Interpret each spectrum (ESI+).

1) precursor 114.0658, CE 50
43.0178 / 7 (C2H3O+ loss of C2H5N3)
44.0494 / 100 (C2H6N+ loss of C2H2N2O)
72.0806 / 6
86.0601 / 7
86.0711 / 6 (C3H8N3+ loss of CO)
94.0684 / 6
114.0663 / 98 (C4H8N3O+ (precursor))
-> [M+H]+ of C4H7N3O, probably Creatinine, CN1CC(=O)NC1=N. Class: Carboxylic acids and derivatives. Eluted at 932 s.
Possible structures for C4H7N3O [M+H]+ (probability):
  Creatinine, CN1CC(=O)NC1=N, p=87%
  other, p=13%

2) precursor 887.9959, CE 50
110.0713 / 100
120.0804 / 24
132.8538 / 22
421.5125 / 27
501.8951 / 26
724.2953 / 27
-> Small ions: 120.0804 C8H10N+, 110.0713 C5H8N3+. Often a marker: 120.0804 (phenylalanine immonium), 110.0713 (histidine immonium); isomers are possible. Formula: undetermined. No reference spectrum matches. The spectrum may be mixed. Eluted at 932 s.

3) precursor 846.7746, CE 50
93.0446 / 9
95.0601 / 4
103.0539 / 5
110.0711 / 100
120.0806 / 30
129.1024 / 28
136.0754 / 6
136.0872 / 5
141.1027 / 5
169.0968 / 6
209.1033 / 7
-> Small ions: 169.0968 C8H13N2O2+, 136.0754 C8H10NO+, 129.1024 C6H13N2O+, 120.0806 C8H10N+, 110.0711 C5H8N3+, 103.0539 C8H7+, 93.0446 C5H5N2+. Often a marker: 120.0806 (phenylalanine immonium), 110.0711 (histidine immonium); isomers are possible. Formula: undetermined. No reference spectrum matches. The spectrum may be mixed. Eluted at 932 s.

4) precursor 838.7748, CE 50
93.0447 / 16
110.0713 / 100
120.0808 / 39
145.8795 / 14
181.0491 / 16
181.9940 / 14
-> Small ions: 120.0808 C8H10N+, 110.0713 C5H8N3+, 93.0447 C5H5N2+. Often a marker: 120.0808 (phenylalanine immonium), 110.0713 (histidine immonium); isomers are possible. Formula: undetermined. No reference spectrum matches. The spectrum may be mixed. Eluted at 932 s.

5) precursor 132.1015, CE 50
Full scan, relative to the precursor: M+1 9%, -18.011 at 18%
44.0494 / 8 (C2H6N+ loss of C4H8O2)
69.0699 / 7 (C5H9+ loss of CH5NO2)
86.0963 / 100 (C5H12N+ loss of CH2O2)
-> [M+H]+ of C6H13NO2; probably Leucine, CC(C)CC(N)C(=O)O or a near isomer. Eluted at 932 s.
Possible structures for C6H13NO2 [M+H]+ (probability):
  Leucine, CC(C)CC(N)C(=O)O, p=82%
  other, p=18%

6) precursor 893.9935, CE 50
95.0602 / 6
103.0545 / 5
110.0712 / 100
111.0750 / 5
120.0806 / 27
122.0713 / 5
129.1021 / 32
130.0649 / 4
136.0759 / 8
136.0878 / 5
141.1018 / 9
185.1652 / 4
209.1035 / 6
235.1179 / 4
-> Small ions: 141.1018 C7H13N2O+, 136.0759 C8H10NO+, 129.1021 C6H13N2O+, 120.0806 C8H10N+, 110.0712 C5H8N3+, 95.0602 C5H7N2+. Often a marker: 120.0806 (phenylalanine immonium), 110.0712 (histidine immonium); isomers are possible. Formula: undetermined. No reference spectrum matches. The spectrum may be mixed. Eluted at 932 s.

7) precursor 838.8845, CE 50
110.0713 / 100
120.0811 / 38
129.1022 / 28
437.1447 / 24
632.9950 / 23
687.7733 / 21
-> Small ions: 129.1022 C6H13N2O+, 110.0713 C5H8N3+. Often a marker: 110.0713 (histidine immonium); isomers are possible. Formula: undetermined. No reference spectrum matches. The spectrum may be mixed. Eluted at 933 s.

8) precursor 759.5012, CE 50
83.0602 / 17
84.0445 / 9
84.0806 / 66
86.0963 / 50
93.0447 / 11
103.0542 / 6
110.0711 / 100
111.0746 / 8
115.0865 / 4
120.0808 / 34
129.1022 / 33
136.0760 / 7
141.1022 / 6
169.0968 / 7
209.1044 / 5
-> Small ions: 169.0968 C8H13N2O2+, 141.1022 C7H13N2O+, 129.1022 C6H13N2O+, 120.0808 C8H10N+, 110.0711 C5H8N3+, 103.0542 C8H7+, 93.0447 C5H5N2+, 86.0963 C5H12N+, 84.0806 C5H10N+, 84.0445 C4H6NO+, 83.0602 C4H7N2+. Often a marker: 120.0808 (phenylalanine immonium), 110.0711 (histidine immonium), 86.0963 (leucine or isoleucine immonium); isomers are possible. Formula: undetermined. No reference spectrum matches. The spectrum may be mixed. Eluted at 933 s.

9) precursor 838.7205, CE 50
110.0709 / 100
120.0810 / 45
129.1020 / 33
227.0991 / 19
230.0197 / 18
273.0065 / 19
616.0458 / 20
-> Small ions: 129.1020 C6H13N2O+, 120.0810 C8H10N+, 110.0709 C5H8N3+. Often a marker: 120.0810 (phenylalanine immonium), 110.0709 (histidine immonium); isomers are possible. Formula: undetermined. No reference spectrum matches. The spectrum may be mixed. Eluted at 933 s.

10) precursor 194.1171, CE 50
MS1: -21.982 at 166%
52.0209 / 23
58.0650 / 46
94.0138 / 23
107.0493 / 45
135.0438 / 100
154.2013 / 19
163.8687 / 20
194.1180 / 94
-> Neutral losses: C3H9N to 135.0438. Small ions: 107.0493 C7H7O+, 58.0650 C3H8N+. Formula: undetermined. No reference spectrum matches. Eluted at 934 s.

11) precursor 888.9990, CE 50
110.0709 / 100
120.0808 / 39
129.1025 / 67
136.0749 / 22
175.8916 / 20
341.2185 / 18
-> Small ions: 129.1025 C6H13N2O+, 120.0808 C8H10N+, 110.0709 C5H8N3+. Often a marker: 120.0808 (phenylalanine immonium), 110.0709 (histidine immonium); isomers are possible. Formula: undetermined. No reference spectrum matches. The spectrum may be mixed. Eluted at 934 s.

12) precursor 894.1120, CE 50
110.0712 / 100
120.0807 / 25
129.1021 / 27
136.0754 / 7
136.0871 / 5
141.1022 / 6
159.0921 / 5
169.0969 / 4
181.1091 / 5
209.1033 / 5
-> Small ions: 141.1022 C7H13N2O+, 136.0754 C8H10NO+, 129.1021 C6H13N2O+, 120.0807 C8H10N+, 110.0712 C5H8N3+. Often a marker: 120.0807 (phenylalanine immonium), 110.0712 (histidine immonium); isomers are possible. Formula: undetermined. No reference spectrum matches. The spectrum may be mixed. Eluted at 934 s.

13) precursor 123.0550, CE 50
40.9689 / 2
47.9862 / 2
76.0945 / 3
78.0337 / 3 (C5H4N+ loss of CH3NO)
80.0494 / 17 (C5H6N+ loss of HNCO)
89.9868 / 2
96.0444 / 2 (C5H6NO+ loss of HCN)
111.1264 / 2
123.0552 / 100 (C6H7N2O+ (precursor))
-> Tentatively Nicotinamide, NC(=O)c1cccnc1 or a related isomer (C6H6N2O, [M+H]+). Class: Pyridines and derivatives. Eluted at 934 s.
Possible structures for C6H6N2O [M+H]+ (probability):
  Nicotinamide, NC(=O)c1cccnc1, p=46%
  other, p=54%

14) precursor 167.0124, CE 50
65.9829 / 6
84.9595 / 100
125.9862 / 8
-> Reads as calcium adduct ion (CaC5H7N2O2+). A better scan would help confirm this. Eluted at 934 s.

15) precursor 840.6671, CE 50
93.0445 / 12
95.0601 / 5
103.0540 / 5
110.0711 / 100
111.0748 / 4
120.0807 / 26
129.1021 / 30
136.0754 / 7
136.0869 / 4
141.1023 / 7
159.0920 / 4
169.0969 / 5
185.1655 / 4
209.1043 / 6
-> Small ions: 169.0969 C8H13N2O2+, 141.1023 C7H13N2O+, 136.0754 C8H10NO+, 129.1021 C6H13N2O+, 120.0807 C8H10N+, 110.0711 C5H8N3+, 95.0601 C5H7N2+, 93.0445 C5H5N2+. Often a marker: 120.0807 (phenylalanine immonium), 110.0711 (histidine immonium); isomers are possible. Formula: undetermined. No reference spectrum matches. The spectrum may be mixed. Eluted at 935 s.

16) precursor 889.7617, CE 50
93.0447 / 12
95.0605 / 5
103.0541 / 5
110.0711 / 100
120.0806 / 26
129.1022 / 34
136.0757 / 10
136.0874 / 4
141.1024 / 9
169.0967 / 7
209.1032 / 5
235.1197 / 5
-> Small ions: 169.0967 C8H13N2O2+, 141.1024 C7H13N2O+, 136.0757 C8H10NO+, 129.1022 C6H13N2O+, 120.0806 C8H10N+, 110.0711 C5H8N3+, 93.0447 C5H5N2+. Often a marker: 120.0806 (phenylalanine immonium), 110.0711 (histidine immonium); isomers are possible. Formula: undetermined. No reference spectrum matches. The spectrum may be mixed. Eluted at 935 s.

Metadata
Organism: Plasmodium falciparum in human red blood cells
Mass spectrometer: Thermo Orbitrap Exploris 240
Sample metadata: health: infected; material: red blood cells; treatment: vehicle (DMSO); strain: PfD7-GFP; time: 12 h; chromatography: HILIC; Atlantis Premier BEH Z-HILIC (100 x 2.1mm, 1.7um)
Study: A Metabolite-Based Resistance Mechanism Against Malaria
